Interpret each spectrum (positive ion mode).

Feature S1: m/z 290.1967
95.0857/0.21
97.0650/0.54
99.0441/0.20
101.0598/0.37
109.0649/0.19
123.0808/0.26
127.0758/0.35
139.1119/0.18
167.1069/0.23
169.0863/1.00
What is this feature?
C14H28NO5+; most likely C14H24O5 as [M+NH4]+. No structure assigned. Estimated probability 0.89. Observed at 201 s.
Annotated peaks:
95.0857 C7H11+ loss of C7H17NO5
97.0650 C6H9O+ loss of C8H19NO4
99.0441 C5H7O2+ loss of C9H21NO3
101.0598 C5H9O2+ loss of C9H19NO3
109.0649 C7H9O+ loss of C7H19NO4
127.0758 C7H11O2+ loss of C7H17NO3
139.1119 C9H15O+ loss of C5H13NO4

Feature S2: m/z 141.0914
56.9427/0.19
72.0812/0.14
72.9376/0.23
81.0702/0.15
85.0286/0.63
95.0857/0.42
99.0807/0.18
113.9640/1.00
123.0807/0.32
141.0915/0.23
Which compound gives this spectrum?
Precursor loses C2H2O to 99.0807, CH2O2 to 95.0857, C4H8 to 85.0286, C2H4O2 to 81.0702. Small ions: 99.0807 C6H11O+, 95.0857 C7H11+, 85.0286 C4H5O2+, 81.0702 C6H9+, 72.0812 C4H10N+. No confident formula. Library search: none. Observed at 180 s.

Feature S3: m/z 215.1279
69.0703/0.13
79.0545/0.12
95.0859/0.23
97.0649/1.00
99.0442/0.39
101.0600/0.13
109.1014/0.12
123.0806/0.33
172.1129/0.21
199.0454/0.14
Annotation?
C11H19O4+; most likely C11H18O4 as [M+H]+. No structure assigned. Estimated probability 0.72. Observed at 195 s.
Annotated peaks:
69.0703 C5H9+ loss of C6H10O4
79.0545 C6H7+ loss of C5H12O4
95.0859 C7H11+ loss of C4H8O4
97.0649 C6H9O+ loss of C5H10O3
99.0442 C5H7O2+ loss of C6H12O2
101.0600 C5H9O2+ loss of C6H10O2
109.1014 C8H13+ loss of C3H6O4

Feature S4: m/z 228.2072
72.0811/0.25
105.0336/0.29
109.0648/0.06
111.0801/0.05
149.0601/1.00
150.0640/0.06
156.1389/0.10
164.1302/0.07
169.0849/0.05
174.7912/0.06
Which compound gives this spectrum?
Tentative composition C12H26N3O+. This scan alone may not settle the call. Much of the strong signal is not assigned to this ion. Observed at 193 s.

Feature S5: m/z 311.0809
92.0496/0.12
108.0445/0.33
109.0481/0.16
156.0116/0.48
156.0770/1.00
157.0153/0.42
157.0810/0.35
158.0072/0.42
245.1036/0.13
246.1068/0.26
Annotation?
[M+H]+ of C12H14N4O4S, probably Sulfadimethoxine, COc1cc(NS(=O)(=O)c2ccc(N)cc2)nc(OC)n1. Estimated probability 0.76. Observed at 205 s.
Structure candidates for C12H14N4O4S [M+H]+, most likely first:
Sulfadimethoxine, COc1cc(NS(=O)(=O)c2ccc(N)cc2)nc(OC)n1 0.76
sulphamoprine, COc1cc(OC)nc(NS(=O)(=O)c2ccc(N)cc2)n1 0.09
Sulfadoxine, COc1ncnc(NS(=O)(=O)c2ccc(N)cc2)c1OC 0.05
none of these 0.10
Annotated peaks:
92.0496 C6H6N+ from *c1ccc(N)cc1
108.0445 C6H6NO+
156.0116 C6H6NO2S+ from *S(=O)(=O)c1ccc(N)cc1
156.0770 C6H10N3O2+ from *Nc1cc(OC)nc(OC)n1
245.1036 C12H13N4O2+ loss of H2O2S

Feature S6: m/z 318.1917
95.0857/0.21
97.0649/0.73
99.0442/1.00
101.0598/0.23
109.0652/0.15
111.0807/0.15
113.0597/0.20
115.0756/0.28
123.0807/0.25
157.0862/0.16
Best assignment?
C15H28NO6+; most likely C15H24O6 as [M+NH4]+. No structure assigned. Estimated probability 0.88. Observed at 200 s.
Structure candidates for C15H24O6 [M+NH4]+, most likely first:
CC=COC1C(C2COC(C)(C)O2)OC2OC(C)(C)OC21 0.11
none of these 0.89
Annotated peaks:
95.0857 C7H11+
97.0649 C6H9O+
99.0442 C5H7O2+
101.0598 C5H9O2+
109.0652 C7H9O+
111.0807 C7H11O+
113.0597 C6H9O2+
115.0756 C6H11O2+
157.0862 C8H13O3+ loss of C7H15NO3

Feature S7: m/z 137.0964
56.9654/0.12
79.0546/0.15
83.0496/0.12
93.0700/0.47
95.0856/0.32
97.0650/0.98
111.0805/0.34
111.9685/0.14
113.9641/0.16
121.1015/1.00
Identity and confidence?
Precursor loses C2H2O to 95.0856. Small ions: 121.1015 C9H13+, 111.0805 C7H11O+, 97.0650 C6H9O+, 95.0856 C7H11+, 93.0700 C7H9+, 83.0496 C5H7O+, 79.0546 C6H7+. No confident formula. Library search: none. Observed at 194 s.

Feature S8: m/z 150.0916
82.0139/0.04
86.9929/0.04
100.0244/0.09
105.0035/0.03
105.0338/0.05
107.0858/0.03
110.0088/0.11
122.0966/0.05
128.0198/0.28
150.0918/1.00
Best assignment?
The ion is C9H12NO+. Observed at 183 s.

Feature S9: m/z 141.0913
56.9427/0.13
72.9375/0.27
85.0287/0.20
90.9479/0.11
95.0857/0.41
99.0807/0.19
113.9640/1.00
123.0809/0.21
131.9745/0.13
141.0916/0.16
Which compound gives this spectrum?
C8H13O2+; most likely C8H12O2 as [M+H]+. No structure assigned. Much of the strong signal is not assigned to this ion. Observed at 191 s.

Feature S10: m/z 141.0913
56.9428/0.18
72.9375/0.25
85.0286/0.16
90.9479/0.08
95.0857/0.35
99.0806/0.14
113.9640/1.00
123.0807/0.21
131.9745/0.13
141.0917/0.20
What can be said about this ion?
C8H13O2+; most likely C8H12O2 as [M+H]+. No structure assigned. Much of the strong signal is not assigned to this ion. Observed at 198 s.

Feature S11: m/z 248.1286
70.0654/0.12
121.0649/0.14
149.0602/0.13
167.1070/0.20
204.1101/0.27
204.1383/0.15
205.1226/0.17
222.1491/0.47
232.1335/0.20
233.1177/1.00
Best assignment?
Tentative composition C14H18NO3+. Observed at 204 s.

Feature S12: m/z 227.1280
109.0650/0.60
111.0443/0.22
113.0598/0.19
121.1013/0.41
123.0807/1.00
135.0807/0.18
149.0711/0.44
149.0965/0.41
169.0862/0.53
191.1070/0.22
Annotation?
Precursor loses 2 H2O to 191.1070. Tentative formulas, best first: C12H19O4+ (86% of fragment height). Assuming C12H19O4+: fragment formulas: 191.1070 C12H15O2+, 169.0862 C9H13O3+, 149.0965 C10H13O+, 135.0807 C9H11O+, 121.1013 C9H13+, 113.0598 C6H9O2+, 111.0443 C6H7O2+, 109.0650 C7H9O+. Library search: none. Observed at 202 s.

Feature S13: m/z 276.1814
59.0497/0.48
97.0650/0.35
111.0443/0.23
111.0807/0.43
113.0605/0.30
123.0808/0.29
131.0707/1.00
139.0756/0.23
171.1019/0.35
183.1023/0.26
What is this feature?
C13H26NO5+; most likely C13H22O5 as [M+NH4]+. No structure assigned. Estimated probability 0.88. Observed at 189 s.
Annotated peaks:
59.0497 C3H7O+
97.0650 C6H9O+ loss of C7H17NO4
111.0443 C6H7O2+ loss of C7H19NO3
111.0807 C7H11O+ loss of C6H15NO4
113.0605 C6H9O2+ loss of C7H17NO3
131.0707 C6H11O3+ loss of C7H15NO2
139.0756 C8H11O2+ loss of C5H15NO3
171.1019 C9H15O3+ loss of C4H11NO2
183.1023 C10H15O3+ loss of C3H11NO2

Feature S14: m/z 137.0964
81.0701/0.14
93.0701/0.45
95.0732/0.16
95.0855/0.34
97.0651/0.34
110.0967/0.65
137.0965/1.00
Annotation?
The ion is C9H13O+. Estimated probability 0.97. Observed at 204 s.
Structure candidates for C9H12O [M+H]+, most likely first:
2-(2-methylcyclohex-2-en-1-ylidene)acetaldehyde, CC1=CCCCC1=CC=O 0.16
tricyclo[4.2.1.02,5]nonan-3-one, O=C1CC2C3CCC(C3)C12 0.09
2-(3-methylcyclohex-2-en-1-ylidene)acetaldehyde, CC1=CC(=CC=O)CCC1 0.06
none of these 0.69
Annotated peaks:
81.0701 C6H9+ loss of C3H4O
93.0701 C7H9+ loss of C2H4O
95.0855 C7H11+ loss of C2H2O
97.0651 C6H9O+ loss of C3H4
137.0965 C9H13O+ (precursor)

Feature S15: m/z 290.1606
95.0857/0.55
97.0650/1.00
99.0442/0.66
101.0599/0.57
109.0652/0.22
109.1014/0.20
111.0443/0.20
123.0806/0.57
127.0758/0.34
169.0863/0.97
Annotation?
C13H24NO6+; most likely C13H20O6 as [M+NH4]+. No structure assigned. Estimated probability 0.89. Observed at 190 s.
Annotated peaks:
95.0857 C7H11+ loss of C6H13NO6
97.0650 C6H9O+ loss of C7H15NO5
99.0442 C5H7O2+ loss of C8H17NO4
101.0599 C5H9O2+ loss of C8H15NO4
109.0652 C7H9O+ loss of C6H15NO5
109.1014 C8H13+ loss of C5H11NO6
111.0443 C6H7O2+ loss of C7H17NO4
127.0758 C7H11O2+ loss of C6H13NO4
169.0863 C9H13O3+ loss of C4H11NO3

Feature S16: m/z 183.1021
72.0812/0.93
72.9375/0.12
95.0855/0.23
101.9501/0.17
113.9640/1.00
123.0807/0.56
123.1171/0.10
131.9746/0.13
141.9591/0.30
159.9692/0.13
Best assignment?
C10H15O3+; most likely C10H14O3 as [M+H]+. No structure assigned. Much of the strong signal is not assigned to this ion. Observed at 198 s.

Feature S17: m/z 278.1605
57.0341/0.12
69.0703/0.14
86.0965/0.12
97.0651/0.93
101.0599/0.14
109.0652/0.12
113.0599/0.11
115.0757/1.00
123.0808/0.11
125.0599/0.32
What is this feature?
C12H24NO6+; most likely C12H20O6 as [M+NH4]+. No structure assigned. Estimated probability 0.89. Observed at 180 s.
Annotated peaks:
57.0341 C3H5O+
69.0703 C5H9+
97.0651 C6H9O+ loss of C6H15NO5
101.0599 C5H9O2+ loss of C7H15NO4
109.0652 C7H9O+ loss of C5H15NO5
113.0599 C6H9O2+ loss of C6H15NO4
115.0757 C6H11O2+ loss of C6H13NO4
125.0599 C7H9O2+ loss of C5H15NO4

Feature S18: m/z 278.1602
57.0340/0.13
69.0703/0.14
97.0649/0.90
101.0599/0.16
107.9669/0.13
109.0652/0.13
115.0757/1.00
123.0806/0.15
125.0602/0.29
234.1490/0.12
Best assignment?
C12H24NO6+; most likely C12H20O6 as [M+NH4]+. No structure assigned. Estimated probability 0.89. Observed at 207 s.
Annotated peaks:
57.0340 C3H5O+
69.0703 C5H9+
97.0649 C6H9O+ loss of C6H15NO5
101.0599 C5H9O2+ loss of C7H15NO4
109.0652 C7H9O+ loss of C5H15NO5
115.0757 C6H11O2+ loss of C6H13NO4
125.0602 C7H9O2+ loss of C5H15NO4

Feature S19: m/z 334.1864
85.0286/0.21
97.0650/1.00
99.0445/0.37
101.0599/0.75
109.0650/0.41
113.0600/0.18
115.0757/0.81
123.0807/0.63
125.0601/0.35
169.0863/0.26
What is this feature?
C15H28NO7+; most likely C15H24O7 as [M+NH4]+. No structure assigned. Estimated probability 0.89. Observed at 184 s.
Annotated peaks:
85.0286 C4H5O2+
97.0650 C6H9O+
99.0445 C5H7O2+
101.0599 C5H9O2+
109.0650 C7H9O+
113.0600 C6H9O2+
115.0757 C6H11O2+
125.0601 C7H9O2+
169.0863 C9H13O3+ loss of C6H15NO4

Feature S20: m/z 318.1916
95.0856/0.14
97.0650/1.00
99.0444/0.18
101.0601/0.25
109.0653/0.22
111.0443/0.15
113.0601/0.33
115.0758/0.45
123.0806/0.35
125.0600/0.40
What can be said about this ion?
C15H28NO6+; most likely C15H24O6 as [M+NH4]+. No structure assigned. Estimated probability 0.80. Observed at 185 s.
Annotated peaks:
95.0856 C7H11+
97.0650 C6H9O+
99.0444 C5H7O2+
101.0601 C5H9O2+
109.0653 C7H9O+
111.0443 C6H7O2+
113.0601 C6H9O2+
115.0758 C6H11O2+
125.0600 C7H9O2+ loss of C8H19NO4

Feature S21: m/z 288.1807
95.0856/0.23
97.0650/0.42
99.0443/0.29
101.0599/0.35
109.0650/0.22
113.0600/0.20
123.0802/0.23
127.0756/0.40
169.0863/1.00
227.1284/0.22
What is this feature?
C14H26NO5+; most likely C14H22O5 as [M+NH4]+. No structure assigned. Estimated probability 0.76. Observed at 208 s.
Annotated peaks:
95.0856 C7H11+ loss of C7H15NO5
97.0650 C6H9O+ loss of C8H17NO4
99.0443 C5H7O2+ loss of C9H19NO3
101.0599 C5H9O2+ loss of C9H17NO3
109.0650 C7H9O+ loss of C7H17NO4
113.0600 C6H9O2+ loss of C8H17NO3
127.0756 C7H11O2+ loss of C7H15NO3
169.0863 C9H13O3+ loss of C5H13NO2
227.1284 C12H19O4+ loss of C2H7NO

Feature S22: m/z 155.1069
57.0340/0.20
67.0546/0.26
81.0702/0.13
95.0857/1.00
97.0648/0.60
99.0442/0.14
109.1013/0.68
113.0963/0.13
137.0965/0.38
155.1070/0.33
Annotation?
C9H15O2+; most likely C9H14O2 as [M+H]+. No structure assigned. Estimated probability 0.87. Observed at 207 s.
Annotated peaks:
57.0340 C3H5O+ loss of C6H10O
67.0546 C5H7+ loss of C4H8O2
81.0702 C6H9+ loss of C3H6O2
95.0857 C7H11+ loss of C2H4O2
97.0648 C6H9O+ loss of C3H6O
99.0442 C5H7O2+ loss of C4H8
109.1013 C8H13+ loss of CH2O2
113.0963 C7H13O+ loss of C2H2O
137.0965 C9H13O+ loss of H2O
155.1070 C9H15O2+ (precursor)

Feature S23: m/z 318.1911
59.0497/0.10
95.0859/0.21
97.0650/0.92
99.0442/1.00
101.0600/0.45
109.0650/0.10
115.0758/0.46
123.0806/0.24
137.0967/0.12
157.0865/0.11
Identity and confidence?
C15H28NO6+; most likely C15H24O6 as [M+NH4]+. No structure assigned. Estimated probability 0.90. Observed at 205 s.
Structure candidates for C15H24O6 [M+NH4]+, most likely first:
CC=COC1C(C2COC(C)(C)O2)OC2OC(C)(C)OC21 0.11
none of these 0.89
Annotated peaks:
59.0497 C3H7O+
95.0859 C7H11+
97.0650 C6H9O+
99.0442 C5H7O2+
101.0600 C5H9O2+
109.0650 C7H9O+
115.0758 C6H11O2+
137.0967 C9H13O+ loss of C6H15NO5
157.0865 C8H13O3+ loss of C7H15NO3

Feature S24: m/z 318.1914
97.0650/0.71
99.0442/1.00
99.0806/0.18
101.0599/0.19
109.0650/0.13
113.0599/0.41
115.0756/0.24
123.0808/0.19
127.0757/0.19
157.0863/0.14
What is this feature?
C15H28NO6+; most likely C15H24O6 as [M+NH4]+. No structure assigned. Estimated probability 0.87. Observed at 202 s.
Structure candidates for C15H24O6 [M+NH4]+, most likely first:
CC=COC1C(C2COC(C)(C)O2)OC2OC(C)(C)OC21 0.11
none of these 0.89
Annotated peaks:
97.0650 C6H9O+
99.0442 C5H7O2+
99.0806 C6H11O+
101.0599 C5H9O2+
109.0650 C7H9O+
113.0599 C6H9O2+
115.0756 C6H11O2+
127.0757 C7H11O2+ loss of C8H17NO4
157.0863 C8H13O3+ loss of C7H15NO3

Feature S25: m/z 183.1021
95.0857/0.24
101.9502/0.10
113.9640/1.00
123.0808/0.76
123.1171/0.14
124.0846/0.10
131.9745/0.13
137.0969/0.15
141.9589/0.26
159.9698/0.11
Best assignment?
C10H15O3+; most likely C10H14O3 as [M+H]+. No structure assigned. Much of the strong signal is not assigned to this ion. Observed at 182 s.

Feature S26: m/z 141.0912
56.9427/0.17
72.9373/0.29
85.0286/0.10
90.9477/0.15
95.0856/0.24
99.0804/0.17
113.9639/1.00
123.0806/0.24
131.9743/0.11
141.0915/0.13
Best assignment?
C8H13O2+; most likely C8H12O2 as [M+H]+. No structure assigned. Much of the strong signal is not assigned to this ion. Observed at 204 s.

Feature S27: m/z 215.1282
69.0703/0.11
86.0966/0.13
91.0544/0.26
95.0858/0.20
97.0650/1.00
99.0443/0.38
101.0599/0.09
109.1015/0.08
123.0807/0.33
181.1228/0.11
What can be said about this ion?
Precursor loses C6H10O4 to 69.0703. Small ions: 109.1015 C8H13+, 101.0599 C5H9O2+, 99.0443 C5H7O2+, 97.0650 C6H9O+, 95.0858 C7H11+, 86.0966 C5H12N+, 69.0703 C5H9+. No confident formula. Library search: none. Observed at 190 s.

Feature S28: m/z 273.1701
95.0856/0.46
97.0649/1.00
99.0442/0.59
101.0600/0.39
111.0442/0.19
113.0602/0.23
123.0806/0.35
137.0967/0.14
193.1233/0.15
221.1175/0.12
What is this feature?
Small ions: 137.0967 C9H13O+, 113.0602 C6H9O2+, 111.0442 C6H7O2+, 101.0600 C5H9O2+, 99.0442 C5H7O2+, 97.0649 C6H9O+, 95.0856 C7H11+. No confident formula. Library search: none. Observed at 191 s.

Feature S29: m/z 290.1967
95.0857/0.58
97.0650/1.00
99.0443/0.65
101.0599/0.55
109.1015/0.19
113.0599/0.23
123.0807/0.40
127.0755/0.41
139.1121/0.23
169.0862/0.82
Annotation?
C14H28NO5+; most likely C14H24O5 as [M+NH4]+. No structure assigned. Estimated probability 0.88. Observed at 190 s.
Annotated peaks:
95.0857 C7H11+ loss of C7H17NO5
97.0650 C6H9O+ loss of C8H19NO4
99.0443 C5H7O2+ loss of C9H21NO3
101.0599 C5H9O2+ loss of C9H19NO3
109.1015 C8H13+ loss of C6H15NO5
113.0599 C6H9O2+ loss of C8H19NO3
127.0755 C7H11O2+ loss of C7H17NO3
139.1121 C9H15O+ loss of C5H13NO4

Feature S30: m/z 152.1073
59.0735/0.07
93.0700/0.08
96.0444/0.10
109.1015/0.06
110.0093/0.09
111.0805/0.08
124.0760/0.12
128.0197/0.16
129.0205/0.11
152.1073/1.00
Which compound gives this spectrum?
The ion is C9H14NO+. Estimated probability 0.99. Observed at 187 s.
Annotated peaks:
93.0700 C7H9+ loss of C2H5NO
96.0444 C5H6NO+ loss of C4H8
109.1015 C8H13+ loss of HNCO
111.0805 C7H11O+ loss of C2H3N
124.0760 C7H10NO+ loss of C2H4
152.1073 C9H14NO+ (precursor)

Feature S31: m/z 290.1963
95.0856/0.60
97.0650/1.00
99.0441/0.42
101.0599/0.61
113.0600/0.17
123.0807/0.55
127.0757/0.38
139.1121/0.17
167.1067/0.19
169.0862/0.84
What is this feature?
C14H28NO5+; most likely C14H24O5 as [M+NH4]+. No structure assigned. Estimated probability 0.88. Observed at 196 s.
Annotated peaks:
95.0856 C7H11+ loss of C7H17NO5
97.0650 C6H9O+ loss of C8H19NO4
99.0441 C5H7O2+ loss of C9H21NO3
101.0599 C5H9O2+ loss of C9H19NO3
113.0600 C6H9O2+ loss of C8H19NO3
127.0757 C7H11O2+ loss of C7H17NO3
139.1121 C9H15O+ loss of C5H13NO4

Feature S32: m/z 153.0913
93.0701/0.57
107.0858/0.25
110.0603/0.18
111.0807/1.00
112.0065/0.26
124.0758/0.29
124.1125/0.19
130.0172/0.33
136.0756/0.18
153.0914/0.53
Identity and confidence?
The ion is C9H13O2+. This scan alone may not settle the call. Estimated probability 0.98. Observed at 180 s.
Annotated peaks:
93.0701 C7H9+ loss of C2H4O2
107.0858 C8H11+ loss of CH2O2
111.0807 C7H11O+ loss of C2H2O
153.0914 C9H13O2+ (precursor)

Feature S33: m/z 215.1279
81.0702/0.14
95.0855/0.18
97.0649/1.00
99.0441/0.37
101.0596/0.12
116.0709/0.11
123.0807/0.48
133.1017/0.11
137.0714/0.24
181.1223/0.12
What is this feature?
Small ions: 97.0649 C6H9O+, 95.0855 C7H11+, 81.0702 C6H9+. No confident formula. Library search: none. Observed at 200 s.

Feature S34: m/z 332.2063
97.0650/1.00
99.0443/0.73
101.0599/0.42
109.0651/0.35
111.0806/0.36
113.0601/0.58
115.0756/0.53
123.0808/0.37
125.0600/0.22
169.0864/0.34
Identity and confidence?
C16H30NO6+; most likely C16H26O6 as [M+NH4]+. No structure assigned. Estimated probability 0.86. Observed at 193 s.
Annotated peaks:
97.0650 C6H9O+
99.0443 C5H7O2+
101.0599 C5H9O2+
109.0651 C7H9O+
111.0806 C7H11O+
113.0601 C6H9O2+
115.0756 C6H11O2+
125.0600 C7H9O2+
169.0864 C9H13O3+ loss of C7H17NO3

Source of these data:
Species: Homo sapiens
MS platform: Q Exactive
Sample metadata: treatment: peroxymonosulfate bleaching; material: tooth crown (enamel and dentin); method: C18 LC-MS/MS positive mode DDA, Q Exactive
Dataset: phase 3 300 human teeth samples
Keywords: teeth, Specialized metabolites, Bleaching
